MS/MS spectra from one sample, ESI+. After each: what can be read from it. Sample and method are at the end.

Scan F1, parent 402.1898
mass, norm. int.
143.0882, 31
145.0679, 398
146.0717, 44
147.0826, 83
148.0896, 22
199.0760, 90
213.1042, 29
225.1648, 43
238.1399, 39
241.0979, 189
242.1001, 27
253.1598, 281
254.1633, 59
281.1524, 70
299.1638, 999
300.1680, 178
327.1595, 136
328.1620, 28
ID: Ion formula probably C22H28NO6+. This scan alone may not settle the call. It comes off at 4.1 min.
Annotated peaks: 327.1595 C20H23O4+ (C2H5NO2 lost); 299.1638 C19H23O3+; 253.1598 C18H21O+; 225.1648 C17H21+; 199.0760 C13H11O2+

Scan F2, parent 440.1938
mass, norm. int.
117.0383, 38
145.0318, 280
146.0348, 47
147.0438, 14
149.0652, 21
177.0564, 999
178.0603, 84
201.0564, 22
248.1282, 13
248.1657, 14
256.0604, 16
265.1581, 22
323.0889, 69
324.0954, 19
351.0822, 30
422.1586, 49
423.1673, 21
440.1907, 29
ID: Reads as metal adduct ion. It comes off at 4.2 min.

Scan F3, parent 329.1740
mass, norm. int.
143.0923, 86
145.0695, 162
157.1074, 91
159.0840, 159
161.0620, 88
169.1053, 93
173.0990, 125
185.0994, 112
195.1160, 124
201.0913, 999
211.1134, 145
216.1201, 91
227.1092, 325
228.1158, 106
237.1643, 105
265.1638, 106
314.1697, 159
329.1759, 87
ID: Ion C20H25O4+, likely [M+H]+ of C20H24O4; structure open. It comes off at 4.0 min.
Annotated peaks: 329.1759 precursor; 237.1643 C18H21+ (C2H4O4 lost); 228.1158 C15H16O2+•; 227.1092 C15H15O2+; 211.1134 C15H15O+; 201.0913 C13H13O2+

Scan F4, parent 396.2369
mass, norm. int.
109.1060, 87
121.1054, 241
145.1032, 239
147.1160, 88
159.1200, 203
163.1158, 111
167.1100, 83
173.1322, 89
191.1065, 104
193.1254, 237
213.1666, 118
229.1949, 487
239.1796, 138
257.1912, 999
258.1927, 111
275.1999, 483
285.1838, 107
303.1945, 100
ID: Ion formula probably C21H34NO6+. This scan alone may not settle the call. It comes off at 4.1 min.

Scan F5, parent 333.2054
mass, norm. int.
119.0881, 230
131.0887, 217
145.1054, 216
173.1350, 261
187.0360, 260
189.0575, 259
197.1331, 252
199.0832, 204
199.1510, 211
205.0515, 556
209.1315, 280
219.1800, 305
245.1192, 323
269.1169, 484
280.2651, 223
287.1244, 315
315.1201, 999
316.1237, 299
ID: Ion C20H29O4+, likely [M+H]+ of C20H28O4; structure open. Some main peaks are unassigned, so the spectrum may be mixed. It comes off at 4.2 min.

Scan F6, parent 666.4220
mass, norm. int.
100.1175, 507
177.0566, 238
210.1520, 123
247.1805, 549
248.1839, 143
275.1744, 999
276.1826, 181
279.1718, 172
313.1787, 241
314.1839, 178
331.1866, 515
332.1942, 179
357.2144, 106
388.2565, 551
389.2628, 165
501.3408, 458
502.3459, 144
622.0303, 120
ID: Ion C37H56N5O6+, likely [M+H]+ of C37H55N5O6; structure open. Likely class: Carboxylic acids and derivatives. It comes off at 4.5 min.
Annotated peaks: 501.3408 C34H45O3+; 388.2565 C17H34N5O5+; 357.2144 C16H29N4O5+; 332.1942 C13H26N5O5+; 314.1839 C13H24N5O4+; 313.1787 C15H25N2O5+; 279.1718 C15H23N2O3+; 177.0566 C10H9O3+

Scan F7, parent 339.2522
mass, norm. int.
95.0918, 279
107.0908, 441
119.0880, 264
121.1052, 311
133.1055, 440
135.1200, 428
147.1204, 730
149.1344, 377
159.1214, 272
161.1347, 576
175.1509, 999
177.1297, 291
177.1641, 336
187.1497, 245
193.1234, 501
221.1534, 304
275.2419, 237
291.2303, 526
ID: Ion formula C20H35O4+; adduct and structure open. This ion alone may not settle the call. Some main peaks are unassigned, so the spectrum may be mixed. It comes off at 4.5 min.

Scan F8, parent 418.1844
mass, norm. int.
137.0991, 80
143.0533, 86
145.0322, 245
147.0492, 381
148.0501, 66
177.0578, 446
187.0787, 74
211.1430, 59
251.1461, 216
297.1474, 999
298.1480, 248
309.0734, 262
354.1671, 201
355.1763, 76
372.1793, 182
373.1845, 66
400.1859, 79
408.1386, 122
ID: Ion formula probably C22H28NO7+. This scan alone may not settle the call. It comes off at 3.9 min.

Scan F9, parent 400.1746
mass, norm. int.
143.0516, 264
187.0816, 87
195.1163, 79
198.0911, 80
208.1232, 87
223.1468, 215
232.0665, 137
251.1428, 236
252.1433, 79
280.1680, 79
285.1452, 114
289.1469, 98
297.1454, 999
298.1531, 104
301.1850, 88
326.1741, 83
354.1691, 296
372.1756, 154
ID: Ion formula C22H26NO6+; adduct and structure open. This scan alone may not settle the call. Some main peaks are unassigned, so the spectrum may be mixed. It comes off at 3.9 min.

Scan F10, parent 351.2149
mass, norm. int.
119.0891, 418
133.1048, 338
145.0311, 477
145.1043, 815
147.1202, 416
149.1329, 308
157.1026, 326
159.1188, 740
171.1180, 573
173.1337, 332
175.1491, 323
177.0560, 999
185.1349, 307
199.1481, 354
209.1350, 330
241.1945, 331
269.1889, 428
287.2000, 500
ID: Ion formula C20H31O5+; adduct and structure open. This scan alone may not settle the call. It comes off at 3.8 min.

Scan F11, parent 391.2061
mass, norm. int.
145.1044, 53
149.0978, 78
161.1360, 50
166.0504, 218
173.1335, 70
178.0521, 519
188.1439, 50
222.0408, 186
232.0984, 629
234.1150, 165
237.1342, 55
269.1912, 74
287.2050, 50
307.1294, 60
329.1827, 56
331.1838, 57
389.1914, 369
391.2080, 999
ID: Ion formula probably C20H32NaO6+. This scan alone may not settle the call. Some main peaks are unassigned, so the spectrum may be mixed. It comes off at 3.9 min.

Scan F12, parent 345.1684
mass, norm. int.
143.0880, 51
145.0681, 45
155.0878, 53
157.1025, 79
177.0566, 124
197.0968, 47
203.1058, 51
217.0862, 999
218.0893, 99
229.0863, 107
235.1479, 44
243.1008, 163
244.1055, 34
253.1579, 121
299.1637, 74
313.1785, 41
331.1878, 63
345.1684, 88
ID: Ion C20H25O5+, likely [M+H]+ of C20H24O5; structure open. This scan alone may not settle the call. It comes off at 4.6 min.
Annotated peaks: 345.1684 precursor; 299.1637 C19H23O3+ (CH2O2 lost); 235.1479 C18H19+; 229.0863 C14H13O3+; 217.0862 C13H13O3+; 197.0968 C14H13O+; 177.0566 C10H9O3+; 157.1025 C12H13+

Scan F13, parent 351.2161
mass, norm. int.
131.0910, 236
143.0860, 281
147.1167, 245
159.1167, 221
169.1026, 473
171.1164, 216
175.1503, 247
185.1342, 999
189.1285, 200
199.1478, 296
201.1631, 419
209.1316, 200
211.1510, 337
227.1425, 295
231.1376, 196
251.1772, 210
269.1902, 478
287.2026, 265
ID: Ion C20H31O5+, likely [M+H]+ of C20H30O5; structure open. It comes off at 4.3 min.

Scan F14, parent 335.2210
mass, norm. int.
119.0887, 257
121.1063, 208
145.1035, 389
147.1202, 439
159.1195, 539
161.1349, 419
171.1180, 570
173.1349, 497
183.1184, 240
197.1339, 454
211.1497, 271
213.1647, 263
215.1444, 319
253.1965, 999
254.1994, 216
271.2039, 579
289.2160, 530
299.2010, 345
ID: Ion formula C20H31O4+; adduct and structure open. This ion alone may not settle the call. Some main peaks are unassigned, so the spectrum may be mixed. It comes off at 4.5 min.

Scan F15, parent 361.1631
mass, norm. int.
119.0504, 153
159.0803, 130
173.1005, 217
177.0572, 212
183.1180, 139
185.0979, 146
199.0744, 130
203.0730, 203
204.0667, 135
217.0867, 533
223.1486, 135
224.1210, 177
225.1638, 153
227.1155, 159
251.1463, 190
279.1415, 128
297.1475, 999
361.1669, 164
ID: Ion formula C20H25O6+; adduct and structure open. This scan alone may not settle the call. It comes off at 3.6 min.

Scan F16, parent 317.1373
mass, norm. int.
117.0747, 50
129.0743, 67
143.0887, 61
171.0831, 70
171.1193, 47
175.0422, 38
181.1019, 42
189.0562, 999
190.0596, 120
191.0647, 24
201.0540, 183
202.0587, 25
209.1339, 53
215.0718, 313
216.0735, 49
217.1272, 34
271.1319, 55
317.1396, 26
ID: Ion formula C18H21O5+; adduct and structure open. This scan alone may not settle the call. It comes off at 4.3 min.
Annotated peaks: 317.1396 precursor; 215.0718 C13H11O3+; 209.1339 C16H17+; 189.0562 C11H9O3+; 181.1019 C14H13+

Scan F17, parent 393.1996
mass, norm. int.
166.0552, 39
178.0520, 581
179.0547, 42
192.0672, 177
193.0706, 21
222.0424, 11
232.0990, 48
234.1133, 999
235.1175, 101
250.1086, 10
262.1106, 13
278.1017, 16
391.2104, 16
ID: Ion formula probably C20H29N2O6+. It comes off at 4.0 min.
Annotated peaks: 234.1133 C13H16NO3+; 232.0990 C13H14NO3+; 192.0672 C10H10NO3+; 178.0520 C9H8NO3+

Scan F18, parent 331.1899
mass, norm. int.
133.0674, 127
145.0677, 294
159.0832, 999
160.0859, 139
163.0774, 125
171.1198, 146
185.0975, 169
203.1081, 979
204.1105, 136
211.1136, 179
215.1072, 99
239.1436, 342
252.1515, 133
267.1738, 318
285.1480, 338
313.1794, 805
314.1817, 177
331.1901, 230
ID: Ion formula C20H27O4+; adduct and structure open. This scan alone may not settle the call. It comes off at 4.5 min.

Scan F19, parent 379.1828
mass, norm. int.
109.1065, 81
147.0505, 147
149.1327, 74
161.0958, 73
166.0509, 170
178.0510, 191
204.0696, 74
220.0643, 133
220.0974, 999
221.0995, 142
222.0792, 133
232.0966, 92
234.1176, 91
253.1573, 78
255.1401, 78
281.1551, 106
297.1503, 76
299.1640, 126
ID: By mass alone: 149.1327 C11H17+. No formula scored well. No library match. It comes off at 3.6 min.

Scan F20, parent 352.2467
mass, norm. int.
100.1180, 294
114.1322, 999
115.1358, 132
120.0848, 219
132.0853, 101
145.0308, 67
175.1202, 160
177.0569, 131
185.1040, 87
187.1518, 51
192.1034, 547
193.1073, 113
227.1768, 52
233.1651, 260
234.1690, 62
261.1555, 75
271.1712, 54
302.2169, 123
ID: Ion formula probably C20H34NO4+. This scan alone may not settle the call. Some main peaks are unassigned, so the spectrum may be mixed. It comes off at 3.6 min.

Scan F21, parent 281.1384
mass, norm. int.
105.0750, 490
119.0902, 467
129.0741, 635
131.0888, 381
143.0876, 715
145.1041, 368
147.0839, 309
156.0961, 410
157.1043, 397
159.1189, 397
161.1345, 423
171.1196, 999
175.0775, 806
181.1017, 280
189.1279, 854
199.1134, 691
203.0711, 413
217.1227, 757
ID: Ion formula C15H21O5+; adduct and structure open. This scan alone may not settle the call. Some main peaks are unassigned, so the spectrum may be mixed. It comes off at 4.2 min.

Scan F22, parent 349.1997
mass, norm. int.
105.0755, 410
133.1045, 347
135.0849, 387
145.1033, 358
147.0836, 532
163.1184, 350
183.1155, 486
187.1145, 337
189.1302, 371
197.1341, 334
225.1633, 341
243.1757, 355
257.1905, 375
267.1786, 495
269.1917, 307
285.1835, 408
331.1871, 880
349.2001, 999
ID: Ion formula C20H29O5+; adduct and structure open. This scan alone may not settle the call. It comes off at 3.9 min.

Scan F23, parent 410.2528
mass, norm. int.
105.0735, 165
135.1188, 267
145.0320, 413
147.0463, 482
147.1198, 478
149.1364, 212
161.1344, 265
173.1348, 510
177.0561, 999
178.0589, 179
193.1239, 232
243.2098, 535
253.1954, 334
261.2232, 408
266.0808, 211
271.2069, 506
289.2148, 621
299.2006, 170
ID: Ion formula probably C22H36NO6+. It comes off at 3.7 min.

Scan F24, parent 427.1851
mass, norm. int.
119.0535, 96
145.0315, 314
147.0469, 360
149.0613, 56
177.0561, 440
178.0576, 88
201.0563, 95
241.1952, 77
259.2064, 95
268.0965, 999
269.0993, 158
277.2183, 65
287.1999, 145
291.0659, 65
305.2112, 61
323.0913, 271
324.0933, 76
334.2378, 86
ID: Ion formula probably C23H27N2O6+. It comes off at 4.1 min.
Annotated peaks: 323.0913 C19H15O5+; 268.0965 C16H14NO3+; 201.0563 C12H9O3+; 177.0561 C10H9O3+; 149.0613 C9H9O2+

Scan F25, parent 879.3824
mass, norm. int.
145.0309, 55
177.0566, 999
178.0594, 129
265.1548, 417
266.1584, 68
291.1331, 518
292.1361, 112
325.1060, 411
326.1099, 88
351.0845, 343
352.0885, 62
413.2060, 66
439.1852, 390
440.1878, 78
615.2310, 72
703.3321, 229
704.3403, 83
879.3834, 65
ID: Ion C48H55N4O12+, likely [M+H]+ of C48H54N4O12; structure open. It comes off at 4.4 min.
Chance of each structure for C48H54N4O12 [M+H]+: COc1cc(C=CC(=O)NCCCCNC(=O)C=Cc2cc(OC)c3c(c2)C(C(=O)NCCCCNC(=O)C=Cc2ccc(O)c(OC)c2)C(c2ccc(O)c(OC)c2)O3)ccc1O (in silico): 12%; none of these: 88%
Annotated peaks: 879.3834 precursor; 325.1060 C14H17N2O7+; 265.1548 C14H21N2O3+; 177.0566 C10H9O3+

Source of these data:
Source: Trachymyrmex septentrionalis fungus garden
Acquired on: maXis
Extract: dichloromethane:methanol 2:1
Material: fungus garden
Treatment: untreated (dry)
Time: day 0
Dataset: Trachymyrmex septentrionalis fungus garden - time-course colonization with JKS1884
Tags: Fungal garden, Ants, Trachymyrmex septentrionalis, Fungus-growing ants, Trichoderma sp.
